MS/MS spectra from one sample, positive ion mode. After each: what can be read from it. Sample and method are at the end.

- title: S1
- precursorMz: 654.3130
[121.100, 10] (C9H13+)
[161.050, 12]
[163.041, 11]
[163.138, 9]
[164.919, 10]
[196.078, 10]
[203.053, 15]
[219.066, 11] (C12H11O4+)
[230.094, 10] (C17H12N+)
[245.130, 11] (C14H17N2O2+)
[251.156, 11]
[256.087, 10] (C17H10N3+)
[316.199, 11]
[337.105, 27]
[337.180, 16] (C22H25O3+)
[338.108, 19]
[369.207, 14] (C23H29O4+)
[371.186, 9] (C22H27O5+)
[376.160, 11]
[379.148, 9] (C18H23N2O7+)
[397.213, 14]
[415.216, 51] (C30H27N2+)
[415.404, 10]
[416.214, 34]
[417.072, 9] (C22H13N2O7+)
[441.097, 10] (C26H17O7+)
[449.270, 10] (C29H37O4+)
[475.235, 100]
[476.238, 30]
[501.175, 15]
[591.158, 10]
[605.916, 14]
[637.271, 14]
[638.248, 10]
[638.293, 13]
[639.283, 21]
Call: Tentative composition C38H44N3O7+. A better scan would help confirm this. Confidence 0.73. RT 4.3 min.

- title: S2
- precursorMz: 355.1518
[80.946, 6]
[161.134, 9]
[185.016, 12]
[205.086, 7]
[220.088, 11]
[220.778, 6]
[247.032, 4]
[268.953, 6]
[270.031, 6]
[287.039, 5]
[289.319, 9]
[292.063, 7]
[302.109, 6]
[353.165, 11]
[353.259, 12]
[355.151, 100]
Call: Ion formula C19H24NaO5+; adduct and structure open. This ion alone may not settle the call. RT 4.4 min.

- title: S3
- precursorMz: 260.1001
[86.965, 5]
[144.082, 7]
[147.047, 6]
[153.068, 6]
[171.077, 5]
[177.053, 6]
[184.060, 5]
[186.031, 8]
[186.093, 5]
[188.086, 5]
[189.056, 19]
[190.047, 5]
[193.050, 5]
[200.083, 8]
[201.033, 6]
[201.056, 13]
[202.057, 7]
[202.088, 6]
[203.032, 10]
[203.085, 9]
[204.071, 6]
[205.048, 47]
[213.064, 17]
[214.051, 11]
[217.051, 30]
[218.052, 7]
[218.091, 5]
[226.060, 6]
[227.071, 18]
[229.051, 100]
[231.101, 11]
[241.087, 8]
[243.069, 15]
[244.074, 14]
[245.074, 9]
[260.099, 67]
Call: Tentative composition C15H15O4+. The selected precursor is its M+1 isotope peak. Confidence 0.83. RT 4.4 min.

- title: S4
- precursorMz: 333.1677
[105.031, 4]
[124.086, 8]
[135.002, 5]
[147.120, 6]
[149.027, 8]
[149.060, 100] (C9H9O2+)
[150.059, 11]
[153.127, 11] (C10H17O+)
[154.131, 3]
[164.043, 6]
[209.085, 5]
[220.898, 4]
[229.086, 5] (C14H13O3+)
[236.879, 4]
[255.068, 3]
[255.102, 3]
[272.056, 4]
[272.101, 3]
[274.142, 6]
[287.126, 4]
[290.894, 4]
[292.918, 5]
[295.076, 5]
[304.117, 7]
[305.041, 5]
Call: Tentative composition C19H25O5+. A better scan would help confirm this. Confidence 0.81. RT 4.4 min.

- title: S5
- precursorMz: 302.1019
[121.103, 4]
[131.062, 3]
[141.093, 3]
[143.011, 3]
[167.086, 3] (C13H11+)
[168.081, 7] (C12H10N+)
[169.089, 6]
[170.061, 5] (C11H8NO+)
[180.073, 4]
[181.084, 8] (C10H13O3+)
[184.079, 3]
[184.112, 7] (C13H14N+)
[194.099, 4]
[196.112, 9] (C14H14N+)
[203.060, 4]
[212.062, 3]
[213.076, 6] (C10H13O5+)
[214.123, 5] (C14H16NO+)
[224.032, 3]
[226.051, 5] (C13H8NO3+)
[226.100, 4]
[226.123, 19]
[227.121, 4]
[237.146, 3]
[241.071, 11]
[243.049, 3]
[244.058, 3] (C13H10NO4+)
[266.151, 20]
[267.171, 4]
[269.068, 11]
[280.111, 3]
[284.168, 7]
[285.180, 5]
[287.080, 39]
[300.085, 4]
[302.101, 100] (C16H16NO5+ (precursor))
Call: Tentative composition C16H16NO5+. Confidence 0.69. RT 4.4 min.

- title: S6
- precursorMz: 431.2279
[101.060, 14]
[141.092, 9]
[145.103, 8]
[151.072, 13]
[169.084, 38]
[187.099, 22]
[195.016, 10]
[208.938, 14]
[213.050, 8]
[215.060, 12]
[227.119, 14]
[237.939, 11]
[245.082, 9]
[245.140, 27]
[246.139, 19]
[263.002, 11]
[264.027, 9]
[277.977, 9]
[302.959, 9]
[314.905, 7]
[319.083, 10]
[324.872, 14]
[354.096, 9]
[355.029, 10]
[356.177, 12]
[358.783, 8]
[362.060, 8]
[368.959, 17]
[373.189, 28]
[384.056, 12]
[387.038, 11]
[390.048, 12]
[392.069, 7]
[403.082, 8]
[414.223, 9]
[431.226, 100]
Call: Tentative composition C21H35O9+. A better scan would help confirm this. Some main peaks are unassigned, so the spectrum may be mixed. RT 4.2 min.

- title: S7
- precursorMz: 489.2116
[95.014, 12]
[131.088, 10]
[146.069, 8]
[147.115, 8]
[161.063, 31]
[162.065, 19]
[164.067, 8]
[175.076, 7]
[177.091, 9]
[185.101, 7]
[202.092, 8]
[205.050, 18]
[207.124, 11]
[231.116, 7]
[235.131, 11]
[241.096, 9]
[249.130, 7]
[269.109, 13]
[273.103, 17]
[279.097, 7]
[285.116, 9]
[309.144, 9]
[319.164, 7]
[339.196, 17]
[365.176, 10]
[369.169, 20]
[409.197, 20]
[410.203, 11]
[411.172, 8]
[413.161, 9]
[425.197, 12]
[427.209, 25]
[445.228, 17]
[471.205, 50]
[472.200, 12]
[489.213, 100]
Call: Tentative composition C26H33O9+. RT 4.3 min.

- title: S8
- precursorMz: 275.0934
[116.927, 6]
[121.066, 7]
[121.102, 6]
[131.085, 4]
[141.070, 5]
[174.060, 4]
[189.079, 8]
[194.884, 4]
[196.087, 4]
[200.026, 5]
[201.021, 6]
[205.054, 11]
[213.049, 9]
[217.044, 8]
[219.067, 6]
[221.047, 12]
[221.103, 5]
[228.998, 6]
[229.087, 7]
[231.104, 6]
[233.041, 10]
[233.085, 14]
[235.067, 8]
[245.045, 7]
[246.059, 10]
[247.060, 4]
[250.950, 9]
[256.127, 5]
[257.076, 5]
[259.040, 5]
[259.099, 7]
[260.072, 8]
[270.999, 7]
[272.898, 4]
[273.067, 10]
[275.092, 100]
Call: Ion formula C15H15O5+; adduct and structure open. A better scan would help confirm this. RT 4.3 min.

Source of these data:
Organism: Citrus sinensis
MS platform: maXis 4G
Preparation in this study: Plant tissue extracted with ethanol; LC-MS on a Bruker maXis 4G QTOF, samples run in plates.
Health: Sick
Material: Roots
Strain: Hamlin
Hlb disease rating: 3
Genotype: rootstock: Swingle
Title: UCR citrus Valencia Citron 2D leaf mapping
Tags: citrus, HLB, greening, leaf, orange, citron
